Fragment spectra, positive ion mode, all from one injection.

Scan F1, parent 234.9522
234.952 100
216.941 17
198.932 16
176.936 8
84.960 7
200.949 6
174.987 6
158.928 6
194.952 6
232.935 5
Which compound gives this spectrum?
Likely inorganic or metal-containing ion. RT 86 s.

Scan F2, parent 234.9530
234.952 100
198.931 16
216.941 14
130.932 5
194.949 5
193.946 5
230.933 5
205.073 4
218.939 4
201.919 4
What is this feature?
Likely inorganic or metal-containing ion. RT 90 s.

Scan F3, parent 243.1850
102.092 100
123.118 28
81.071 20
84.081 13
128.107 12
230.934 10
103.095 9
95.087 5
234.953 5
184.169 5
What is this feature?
Small ions: 123.118 C9H15+, 84.081 C5H10N+, 81.071 C6H9+. RT 91 s.

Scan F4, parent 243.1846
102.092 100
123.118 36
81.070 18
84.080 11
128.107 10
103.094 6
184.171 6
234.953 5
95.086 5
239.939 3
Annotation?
Small ions: 123.118 C9H15+, 95.086 C7H11+, 81.070 C6H9+. RT 94 s.

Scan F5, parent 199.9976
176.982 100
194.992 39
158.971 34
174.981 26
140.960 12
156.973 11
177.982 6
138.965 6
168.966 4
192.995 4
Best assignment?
Likely inorganic or metal-containing ion. RT 96 s.

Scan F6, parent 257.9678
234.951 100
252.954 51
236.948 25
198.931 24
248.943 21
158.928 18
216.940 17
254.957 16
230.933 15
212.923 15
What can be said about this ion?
Likely inorganic or metal-containing ion. RT 106 s.

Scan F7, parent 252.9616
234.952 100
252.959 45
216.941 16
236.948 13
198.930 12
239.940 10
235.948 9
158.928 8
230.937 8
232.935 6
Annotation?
Likely inorganic or metal-containing ion. RT 112 s.

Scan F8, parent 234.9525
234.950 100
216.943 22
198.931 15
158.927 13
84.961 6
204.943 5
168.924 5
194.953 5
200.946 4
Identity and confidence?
Likely inorganic or metal-containing ion. RT 116 s.

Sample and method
Organism or sample type: Mus musculus
Acquired on: impact
Preparation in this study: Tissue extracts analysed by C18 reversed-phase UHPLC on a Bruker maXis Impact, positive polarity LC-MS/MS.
Material: vagina
Method: C18 RP-UHPLC positive maXis Impact
Treatment: Trichomonas colonization
